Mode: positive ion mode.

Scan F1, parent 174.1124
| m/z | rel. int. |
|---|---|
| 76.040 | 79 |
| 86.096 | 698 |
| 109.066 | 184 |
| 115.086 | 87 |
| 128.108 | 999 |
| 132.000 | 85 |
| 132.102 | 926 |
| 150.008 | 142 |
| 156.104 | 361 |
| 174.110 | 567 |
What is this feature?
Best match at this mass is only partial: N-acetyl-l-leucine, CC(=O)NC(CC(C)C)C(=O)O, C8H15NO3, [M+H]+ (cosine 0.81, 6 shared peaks). Ranked ion formulas (unconfirmed): C8H16NO3+, score 0.96. Top candidate: [M+H]+ of C8H15NO3. If C8H16NO3+: fragment formulas: 132.102 C6H14NO2+, 128.108 C7H14NO+, 86.096 C5H12N+, 76.040 C2H6NO2+. Losses from the precursor: C2H2O to 132.102, CH2O2 to 128.108. RT = 3.5 min

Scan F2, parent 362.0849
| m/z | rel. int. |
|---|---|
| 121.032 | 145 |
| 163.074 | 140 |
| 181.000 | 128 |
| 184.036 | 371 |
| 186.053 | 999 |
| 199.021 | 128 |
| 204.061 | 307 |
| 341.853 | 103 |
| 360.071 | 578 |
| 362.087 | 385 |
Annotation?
Ion C15H17NNaO8+, likely [M+Na]+ of C15H17NO8; structure open. Class: Organooxygen compounds. A better scan would help confirm this. RT = 3.5 min.
Annotated peaks: m/z 184.036 C9H7NNaO2+ (C6H10O6 lost); m/z 186.053 C9H9NNaO2+ (C6H8O6 lost); m/z 199.021 C6H8NaO6+ (C9H9NO2 lost); m/z 204.061 C9H11NNaO3+ (C6H6O5 lost); m/z 362.087 C15H17NNaO8+ (precursor)

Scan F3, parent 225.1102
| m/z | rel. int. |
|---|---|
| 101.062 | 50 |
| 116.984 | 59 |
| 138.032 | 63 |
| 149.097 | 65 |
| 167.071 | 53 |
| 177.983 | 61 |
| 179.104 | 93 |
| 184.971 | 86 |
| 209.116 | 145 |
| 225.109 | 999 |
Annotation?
Best ion formula, uncertain: C10H18NaO4+. RT = 3.5 min

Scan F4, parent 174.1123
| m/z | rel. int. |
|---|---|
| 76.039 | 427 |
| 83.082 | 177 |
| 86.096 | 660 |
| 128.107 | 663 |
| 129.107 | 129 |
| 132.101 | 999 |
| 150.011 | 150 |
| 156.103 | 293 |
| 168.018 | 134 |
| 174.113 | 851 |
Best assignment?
Ion C8H16NO3+, likely [M+H]+ of C8H15NO3; structure open. Class: Carboxylic acids and derivatives. RT = 3.5 min.
Annotated peaks: m/z 76.039 C2H6NO2+ (C6H10O lost); m/z 86.096 C5H12N+ (C3H4O3 lost); m/z 128.107 C7H14NO+ (CH2O2 lost); m/z 132.101 C6H14NO2+ (C2H2O lost); m/z 156.103 C8H14NO2+ (H2O lost); m/z 174.113 C8H16NO3+ (precursor)
Candidates for C8H15NO3 [M+H]+, with the chance of each: N-acetyl-l-leucine, CC(=O)NC(CC(C)C)C(=O)O 0.25; N-Acetyl-allo-isoleucine, CCC(C)C(NC(C)=O)C(=O)O 0.14; N-acetyl-d-norleucine, CCCCC(NC(C)=O)C(=O)O 0.03; none of these 0.58

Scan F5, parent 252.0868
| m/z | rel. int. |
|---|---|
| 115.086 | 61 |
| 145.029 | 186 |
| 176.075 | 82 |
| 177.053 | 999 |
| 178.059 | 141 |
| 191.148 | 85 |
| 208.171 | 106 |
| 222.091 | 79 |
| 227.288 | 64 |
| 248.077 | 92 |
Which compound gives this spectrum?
Best ion formula, uncertain: C12H14NO5+. RT = 3.6 min

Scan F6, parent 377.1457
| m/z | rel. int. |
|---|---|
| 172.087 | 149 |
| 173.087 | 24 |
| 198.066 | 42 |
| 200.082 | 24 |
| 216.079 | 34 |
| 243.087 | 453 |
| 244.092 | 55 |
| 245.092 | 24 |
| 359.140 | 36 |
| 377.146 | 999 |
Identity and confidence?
Tentatively Riboflavin, Cc1cc2nc3c(=O)[nH]c(=O)nc-3n(CC(O)C(O)C(O)CO)c2cc1C (C17H20N4O6, [M+H]+). Class: Pteridines and derivatives. RT = 3.6 min.
Annotated peaks: m/z 172.087 C10H10N3+; m/z 198.066 C11H8N3O+ (C6H13NO5 lost); m/z 200.082 C11H10N3O+ (C6H11NO5 lost); m/z 377.146 C17H21N4O6+ (precursor)
Candidates for C17H20N4O6 [M+H]+, with the chance of each: Riboflavin, Cc1cc2nc3c(=O)[nH]c(=O)nc-3n(CC(O)C(O)C(O)CO)c2cc1C 0.60; none of these 0.40

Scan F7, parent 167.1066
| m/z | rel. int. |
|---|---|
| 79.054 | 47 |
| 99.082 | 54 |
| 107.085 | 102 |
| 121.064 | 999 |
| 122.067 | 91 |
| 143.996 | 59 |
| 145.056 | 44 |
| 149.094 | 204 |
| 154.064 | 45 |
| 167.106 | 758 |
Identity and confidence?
Ion formula C10H15O2+; adduct and structure open. A better scan would help confirm this. RT = 3.7 min.
Annotated peaks: m/z 79.054 C6H7+ (C4H8O2 lost); m/z 99.082 C6H11O+ (C4H4O lost); m/z 107.085 C8H11+ (C2H4O2 lost); m/z 121.064 C8H9O+ (C2H6O lost); m/z 167.106 C10H15O2+ (precursor)

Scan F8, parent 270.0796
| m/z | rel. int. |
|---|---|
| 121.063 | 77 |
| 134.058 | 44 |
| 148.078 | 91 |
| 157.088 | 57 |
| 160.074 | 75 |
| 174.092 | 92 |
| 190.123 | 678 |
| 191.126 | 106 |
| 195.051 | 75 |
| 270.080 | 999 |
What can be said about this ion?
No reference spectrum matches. Ranked ion formulas (unconfirmed): C12H16NO4S+, score 0.61. Top candidate: [M+H]+ of C12H15NO4S. If C12H16NO4S+: main product ions: 190.123 C12H16NO+, 174.092 C11H12NO+, 121.063 C8H9O+. Losses from the precursor: SO3 to 190.123. RT = 3.7 min

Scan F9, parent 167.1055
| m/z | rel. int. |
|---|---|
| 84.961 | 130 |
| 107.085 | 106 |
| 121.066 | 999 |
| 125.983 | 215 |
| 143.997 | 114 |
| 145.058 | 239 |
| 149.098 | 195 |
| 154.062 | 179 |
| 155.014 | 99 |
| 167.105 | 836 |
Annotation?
Ion formula C10H15O2+; adduct and structure open. A better scan would help confirm this. RT = 3.7 min.
Annotated peaks: m/z 107.085 C8H11+ (C2H4O2 lost); m/z 121.066 C8H9O+ (C2H6O lost); m/z 167.105 C10H15O2+ (precursor)

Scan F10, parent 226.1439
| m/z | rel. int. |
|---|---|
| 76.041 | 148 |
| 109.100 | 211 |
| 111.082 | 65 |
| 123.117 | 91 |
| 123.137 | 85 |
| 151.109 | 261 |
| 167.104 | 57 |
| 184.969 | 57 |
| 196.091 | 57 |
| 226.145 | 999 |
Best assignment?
Ion formula C12H20NO3+; adduct and structure open. RT = 3.7 min

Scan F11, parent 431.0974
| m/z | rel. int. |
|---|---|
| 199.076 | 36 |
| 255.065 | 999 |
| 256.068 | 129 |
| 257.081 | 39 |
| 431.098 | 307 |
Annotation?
Ion C21H19O10+, likely [M+H]+ of C21H18O10; structure open. Class: Isoflavonoids. RT = 3.8 min.
Annotated peaks: m/z 255.065 C15H11O4+ (C6H8O6 lost); m/z 431.098 C21H19O10+ (precursor)
Candidates for C21H18O10 [M+H]+, with the chance of each: daidzein-7-o-glucuronide, O=C(O)C1OC(Oc2ccc3c(=O)c(-c4ccc(O)cc4)coc3c2)C(O)C(O)C1O 0.49; Daidzein 4'-O-glucuronide, O=C(O)C1OC(Oc2ccc(-c3coc4cc(O)ccc4c3=O)cc2)C(O)C(O)C1O 0.06; none of these 0.45

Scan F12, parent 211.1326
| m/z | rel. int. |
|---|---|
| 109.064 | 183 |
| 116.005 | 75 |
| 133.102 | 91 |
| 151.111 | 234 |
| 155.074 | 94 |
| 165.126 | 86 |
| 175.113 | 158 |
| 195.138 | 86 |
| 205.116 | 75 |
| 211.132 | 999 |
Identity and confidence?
Ion C12H19O3+, likely [M+H]+ of C12H18O3; structure open. RT = 3.8 min

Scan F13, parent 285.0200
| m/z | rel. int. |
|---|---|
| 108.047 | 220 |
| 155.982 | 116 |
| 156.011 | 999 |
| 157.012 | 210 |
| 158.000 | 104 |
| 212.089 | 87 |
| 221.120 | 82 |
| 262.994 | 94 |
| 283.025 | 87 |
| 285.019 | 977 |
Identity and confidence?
Tentatively Sulfachloropyridazine, Nc1ccc(S(=O)(=O)Nc2ccc(Cl)nn2)cc1 (C10H9ClN4O2S, [M+H]+). Class: Benzene and substituted derivatives. RT = 3.9 min.
Annotated peaks: m/z 156.011 C6H6NO2S+ (C4H4ClN3 lost); m/z 158.000 C6H5ClNO2+ (C4H5N3S lost); m/z 285.019 C10H10ClN4O2S+ (precursor)
Candidates for C10H9ClN4O2S [M+H]+, with the chance of each: Sulfachloropyridazine, Nc1ccc(S(=O)(=O)Nc2ccc(Cl)nn2)cc1 0.57; Sulfaclozine, Nc1ccc(S(=O)(=O)Nc2cncc(Cl)n2)cc1 0.35; sulfachlorpyrazine, Nc1ccc(S(=O)(=O)Nc2cnc(Cl)cn2)cc1 0.03; none of these 0.05

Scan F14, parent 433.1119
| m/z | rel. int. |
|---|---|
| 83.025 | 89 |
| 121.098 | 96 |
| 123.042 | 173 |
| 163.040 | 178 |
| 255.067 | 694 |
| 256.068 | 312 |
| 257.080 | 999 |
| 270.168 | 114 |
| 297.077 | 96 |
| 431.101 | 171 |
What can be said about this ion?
Best ion formula, uncertain: C21H21O10+. A better scan would help confirm this. RT = 4.1 min.
Annotated peaks: m/z 163.040 C9H7O3+; m/z 255.067 C15H11O4+ (C6H10O6 lost); m/z 257.080 C15H13O4+ (C6H8O6 lost); m/z 297.077 C17H13O5+ (C4H8O5 lost)

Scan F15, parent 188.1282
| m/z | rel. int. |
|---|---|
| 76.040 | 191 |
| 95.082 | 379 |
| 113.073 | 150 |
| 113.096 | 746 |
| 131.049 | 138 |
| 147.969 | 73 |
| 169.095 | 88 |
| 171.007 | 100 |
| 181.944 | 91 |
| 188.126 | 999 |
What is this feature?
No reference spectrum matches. Formula: undetermined. Losses from the precursor: C2H5NO2 to 113.096. RT = 4.1 min

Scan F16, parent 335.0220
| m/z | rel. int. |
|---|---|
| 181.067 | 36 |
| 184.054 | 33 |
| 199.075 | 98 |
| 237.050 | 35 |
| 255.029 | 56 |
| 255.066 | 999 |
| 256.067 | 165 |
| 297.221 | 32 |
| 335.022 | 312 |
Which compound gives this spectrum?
Ion C15H11O7S+, likely [M+H]+ of C15H10O7S; structure open. Class: Isoflavonoids. A better scan would help confirm this. RT = 4.3 min.
Annotated peaks: m/z 199.075 C13H11O2+ (C2O5S lost); m/z 255.066 C15H11O4+ (SO3 lost); m/z 335.022 C15H11O7S+ (precursor)
Candidates for C15H10O7S [M+H]+, with the chance of each: [3-(4-hydroxyphenyl)-4-oxochromen-7-yl] hydrogen sulfate, O=c1c(-c2ccc(O)cc2)coc2cc(OS(=O)(=O)O)ccc12 0.17; Daidzein 4'-sulfate, O=c1c(-c2ccc(OS(=O)(=O)O)cc2)coc2cc(O)ccc12 0.11; none of these 0.72

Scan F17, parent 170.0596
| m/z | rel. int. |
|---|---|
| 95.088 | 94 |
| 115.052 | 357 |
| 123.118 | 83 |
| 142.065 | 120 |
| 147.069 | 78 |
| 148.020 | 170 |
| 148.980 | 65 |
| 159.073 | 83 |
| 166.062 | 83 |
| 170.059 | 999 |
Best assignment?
Ion formula C11H8NO+; adduct and structure open. A better scan would help confirm this. RT = 4.3 min

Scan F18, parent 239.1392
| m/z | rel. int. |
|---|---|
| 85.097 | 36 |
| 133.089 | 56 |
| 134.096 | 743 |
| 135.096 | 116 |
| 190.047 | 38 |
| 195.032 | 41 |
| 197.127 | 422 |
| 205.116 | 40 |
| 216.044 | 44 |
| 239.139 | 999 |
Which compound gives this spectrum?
Ion C12H19N2O3+, likely [M+H]+ of C12H18N2O3; structure open. Class: Carboxylic acids and derivatives. A better scan would help confirm this. RT = 4.3 min.
Annotated peaks: m/z 134.096 C9H12N+ (C3H7NO3 lost); m/z 239.139 C12H19N2O3+ (precursor)
Candidates for C12H18N2O3 [M+H]+, with the chance of each: CC(=O)NC(CCCCn1cccc1)C(=O)O (in silico) 0.19; none of these 0.81

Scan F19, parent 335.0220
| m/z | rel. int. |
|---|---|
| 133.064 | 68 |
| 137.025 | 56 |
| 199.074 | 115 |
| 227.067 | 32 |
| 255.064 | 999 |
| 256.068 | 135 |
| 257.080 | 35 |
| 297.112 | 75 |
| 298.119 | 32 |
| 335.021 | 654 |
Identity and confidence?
Ion C15H11O7S+, likely [M+H]+ of C15H10O7S; structure open. Class: Isoflavonoids. A better scan would help confirm this. RT = 4.3 min.
Annotated peaks: m/z 199.074 C13H11O2+ (C2O5S lost); m/z 255.064 C15H11O4+ (SO3 lost); m/z 335.021 C15H11O7S+ (precursor)
Candidates for C15H10O7S [M+H]+, with the chance of each: [3-(4-hydroxyphenyl)-4-oxochromen-7-yl] hydrogen sulfate, O=c1c(-c2ccc(O)cc2)coc2cc(OS(=O)(=O)O)ccc12 0.17; Daidzein 4'-sulfate, O=c1c(-c2ccc(OS(=O)(=O)O)cc2)coc2cc(O)ccc12 0.11; none of these 0.72

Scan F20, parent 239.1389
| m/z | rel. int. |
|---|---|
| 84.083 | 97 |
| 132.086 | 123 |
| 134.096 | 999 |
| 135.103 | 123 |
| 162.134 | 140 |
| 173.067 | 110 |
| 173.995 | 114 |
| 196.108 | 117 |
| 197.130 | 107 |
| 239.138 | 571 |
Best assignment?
Best ion formula, uncertain: C12H19N2O3+. RT = 4.3 min.
Annotated peaks: m/z 134.096 C9H12N+ (C3H7NO3 lost); m/z 197.130 C10H17N2O2+ (C2H2O lost); m/z 239.138 C12H19N2O3+ (precursor)

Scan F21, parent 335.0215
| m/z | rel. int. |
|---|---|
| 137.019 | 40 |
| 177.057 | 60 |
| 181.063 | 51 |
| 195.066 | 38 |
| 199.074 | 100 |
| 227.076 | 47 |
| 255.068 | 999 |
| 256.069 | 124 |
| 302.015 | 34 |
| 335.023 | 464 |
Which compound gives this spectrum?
Ion formula C15H11O7S+; adduct and structure open. A better scan would help confirm this. Much of the strong signal is not assigned to this ion. RT = 4.3 min

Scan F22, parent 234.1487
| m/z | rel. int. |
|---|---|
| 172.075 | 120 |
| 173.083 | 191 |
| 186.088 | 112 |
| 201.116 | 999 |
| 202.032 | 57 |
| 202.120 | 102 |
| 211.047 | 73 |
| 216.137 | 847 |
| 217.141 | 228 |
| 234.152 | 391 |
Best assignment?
Ion formula C14H20NO2+; adduct and structure open. A better scan would help confirm this. RT = 4.3 min.
Annotated peaks: m/z 172.075 C11H10NO+ (C3H10O lost); m/z 216.137 C14H18NO+ (H2O lost)

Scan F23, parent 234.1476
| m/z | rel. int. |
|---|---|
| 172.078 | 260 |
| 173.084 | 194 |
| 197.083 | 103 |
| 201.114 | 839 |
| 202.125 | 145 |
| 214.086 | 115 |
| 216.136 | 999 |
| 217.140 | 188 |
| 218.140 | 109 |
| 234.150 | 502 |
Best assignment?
Best ion formula, uncertain: C14H20NO2+. RT = 4.3 min

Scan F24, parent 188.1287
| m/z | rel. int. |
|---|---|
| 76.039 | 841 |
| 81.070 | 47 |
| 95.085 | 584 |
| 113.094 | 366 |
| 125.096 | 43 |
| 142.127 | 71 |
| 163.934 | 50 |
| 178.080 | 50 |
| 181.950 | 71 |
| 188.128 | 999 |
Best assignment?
Ion C9H18NO3+, likely [M+H]+ of C9H17NO3; structure open. A better scan would help confirm this. RT = 4.4 min.
Annotated peaks: m/z 76.039 C2H6NO2+ (C7H12O lost); m/z 81.070 C6H9+ (C3H9NO3 lost); m/z 95.085 C7H11+ (C2H7NO3 lost); m/z 125.096 C8H13O+ (CH5NO2 lost); m/z 188.128 C9H18NO3+ (precursor)
Candidates for C9H17NO3 [M+H]+, with the chance of each: N-Heptanoylglycine, CCCCCCC(=O)NCC(=O)O 0.35; none of these 0.65

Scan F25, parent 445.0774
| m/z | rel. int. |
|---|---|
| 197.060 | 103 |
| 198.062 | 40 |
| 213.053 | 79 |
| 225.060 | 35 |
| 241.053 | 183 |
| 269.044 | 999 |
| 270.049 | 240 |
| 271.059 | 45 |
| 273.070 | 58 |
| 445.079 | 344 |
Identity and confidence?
Ion C21H17O11+, likely [M+H]+ of C21H16O11; structure open. RT = 4.4 min.
Annotated peaks: m/z 197.060 C13H9O2+; m/z 213.053 C13H9O3+; m/z 269.044 C15H9O5+ (C6H8O6 lost); m/z 271.059 C15H11O5+ (C6H6O6 lost); m/z 445.079 C21H17O11+ (precursor)
Candidates for C21H16O11 [M+H]+, with the chance of each: O=C(O)C1OC(Oc2ccc3c(c2)oc(=O)c2c4ccc(O)cc4oc32)C(O)C(O)C1O (in silico) 0.06; O=C(O)C1OC(Oc2ccc3c(c2)oc2c4ccc(O)cc4oc(=O)c32)C(O)C(O)C1O (in silico) 0.05; none of these 0.89

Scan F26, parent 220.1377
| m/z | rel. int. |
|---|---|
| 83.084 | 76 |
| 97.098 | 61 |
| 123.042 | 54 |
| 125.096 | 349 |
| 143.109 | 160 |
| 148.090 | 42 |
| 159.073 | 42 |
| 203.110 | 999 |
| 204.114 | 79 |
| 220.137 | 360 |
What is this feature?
Best ion formula, uncertain: C10H22NO2S+. A better scan would help confirm this. RT = 4.4 min.
Annotated peaks: m/z 125.096 C8H13O+ (C2H9NOS lost); m/z 203.110 C10H19O2S+ (NH3 lost); m/z 220.137 C10H22NO2S+ (precursor)

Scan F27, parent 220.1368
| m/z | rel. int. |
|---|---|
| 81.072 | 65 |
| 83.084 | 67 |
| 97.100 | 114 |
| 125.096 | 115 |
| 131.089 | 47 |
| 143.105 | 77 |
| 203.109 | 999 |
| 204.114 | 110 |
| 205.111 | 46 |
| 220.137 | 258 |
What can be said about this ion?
Best ion formula, uncertain: C10H22NO2S+. A better scan would help confirm this. RT = 4.4 min.
Annotated peaks: m/z 97.100 C7H13+ (C3H9NO2S lost); m/z 125.096 C8H13O+ (C2H9NOS lost); m/z 131.089 C7H15S+ (C3H7NO2 lost); m/z 143.105 C8H15O2+ (C2H7NS lost); m/z 203.109 C10H19O2S+ (NH3 lost); m/z 220.137 C10H22NO2S+ (precursor)

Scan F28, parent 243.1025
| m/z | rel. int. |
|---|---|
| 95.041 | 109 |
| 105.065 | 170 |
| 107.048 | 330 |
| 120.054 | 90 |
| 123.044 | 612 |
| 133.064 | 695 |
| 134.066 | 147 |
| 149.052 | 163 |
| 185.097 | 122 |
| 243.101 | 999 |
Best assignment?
Ion formula C15H15O3+; adduct and structure open. A better scan would help confirm this. RT = 4.4 min.
Annotated peaks: m/z 107.048 C7H7O+ (C8H8O2 lost); m/z 123.044 C7H7O2+ (C8H8O lost); m/z 133.064 C9H9O+ (C6H6O2 lost); m/z 185.097 C13H13O+ (C2H2O2 lost); m/z 243.101 C15H15O3+ (precursor)
Candidates for C15H14O3 [M+H]+, with the chance of each: Equol, Oc1ccc(C2COc3cc(O)ccc3C2)cc1 0.11; 7,4'-Dihydroxyflavan, Oc1ccc(C2CCc3ccc(O)cc3O2)cc1 0.04; 2-(3-hydroxyphenyl)-3,4-dihydro-2H-chromen-7-ol, Oc1cccc(C2CCc3ccc(O)cc3O2)c1 0.03; none of these 0.82

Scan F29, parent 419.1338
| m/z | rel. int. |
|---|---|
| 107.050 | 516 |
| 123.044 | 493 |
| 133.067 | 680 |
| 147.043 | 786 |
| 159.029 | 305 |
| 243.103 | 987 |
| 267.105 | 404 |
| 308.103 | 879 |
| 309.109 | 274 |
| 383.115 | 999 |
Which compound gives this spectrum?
Ion C21H23O9+, likely [M+H]+ of C21H22O9; structure open. RT = 4.4 min.
Annotated peaks: m/z 107.050 C7H7O+; m/z 123.044 C7H7O2+; m/z 159.029 C6H7O5+; m/z 243.103 C15H15O3+ (C6H8O6 lost); m/z 383.115 C21H19O7+ (2 H2O lost)
Candidates for C21H22O9 [M+H]+, with the chance of each: Equol 7-O-glucuronide, O=C(O)C1OC(Oc2ccc3c(c2)OCC(c2ccc(O)cc2)C3)C(O)C(O)C1O 0.18; Equol 4'-O-glucuronide, O=C(O)C1OC(Oc2ccc(C3COc4cc(O)ccc4C3)cc2)C(O)C(O)C1O 0.03; none of these 0.79

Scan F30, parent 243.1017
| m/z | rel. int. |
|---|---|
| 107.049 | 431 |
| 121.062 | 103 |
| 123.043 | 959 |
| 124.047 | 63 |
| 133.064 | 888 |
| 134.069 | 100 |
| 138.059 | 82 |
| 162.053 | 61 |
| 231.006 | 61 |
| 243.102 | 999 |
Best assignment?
Ion formula C15H15O3+; adduct and structure open. A better scan would help confirm this. RT = 4.4 min.
Annotated peaks: m/z 107.049 C7H7O+ (C8H8O2 lost); m/z 123.043 C7H7O2+ (C8H8O lost); m/z 133.064 C9H9O+ (C6H6O2 lost); m/z 243.102 C15H15O3+ (precursor)

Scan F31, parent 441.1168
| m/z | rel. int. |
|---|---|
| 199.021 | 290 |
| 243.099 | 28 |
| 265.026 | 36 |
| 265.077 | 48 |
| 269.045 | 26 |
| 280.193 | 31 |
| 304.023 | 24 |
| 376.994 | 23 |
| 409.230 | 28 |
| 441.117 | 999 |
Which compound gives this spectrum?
Best ion formula, uncertain: C21H22NaO9+. RT = 4.4 min.
Annotated peaks: m/z 199.021 C6H8NaO6+; m/z 243.099 C13H16NaO3+ (C8H6O6 lost); m/z 269.045 C15H9O5+ (C6H13NaO4 lost); m/z 441.117 C21H22NaO9+ (precursor)

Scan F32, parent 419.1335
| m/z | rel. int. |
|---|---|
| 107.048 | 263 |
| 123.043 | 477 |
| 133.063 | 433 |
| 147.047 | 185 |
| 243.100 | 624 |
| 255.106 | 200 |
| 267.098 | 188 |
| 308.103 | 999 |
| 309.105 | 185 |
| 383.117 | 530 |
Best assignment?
Best ion formula, uncertain: C21H23O9+. A better scan would help confirm this. RT = 4.4 min

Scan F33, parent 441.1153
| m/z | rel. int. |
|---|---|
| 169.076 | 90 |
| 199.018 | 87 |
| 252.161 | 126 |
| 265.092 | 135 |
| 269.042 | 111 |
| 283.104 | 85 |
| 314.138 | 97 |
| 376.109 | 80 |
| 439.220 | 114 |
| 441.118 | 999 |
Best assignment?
Best ion formula, uncertain: C21H22NaO9+. A better scan would help confirm this. RT = 4.5 min

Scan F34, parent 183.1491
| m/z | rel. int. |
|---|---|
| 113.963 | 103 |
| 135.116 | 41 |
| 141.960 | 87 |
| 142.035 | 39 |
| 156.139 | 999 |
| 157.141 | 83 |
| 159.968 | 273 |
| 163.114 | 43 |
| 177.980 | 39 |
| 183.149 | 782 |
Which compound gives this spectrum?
Ion C10H19N2O+, likely [M+H]+ of C10H18N2O; structure open. A better scan would help confirm this. RT = 4.5 min.
Annotated peaks: m/z 156.139 C9H18NO+ (HCN lost); m/z 183.149 C10H19N2O+ (precursor)

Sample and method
Sample origin: Mus musculus
Instrument: Bruker impact HD (Q-TOF)
Preparation in this study: Tissue and biofluid extracts analysed by LC-MS/MS on a Bruker impact HD Q-TOF.
This injection: treatment: poly(I:C) (maternal immune stimulation); material: urine; time: embryonic day 17.5
Dataset: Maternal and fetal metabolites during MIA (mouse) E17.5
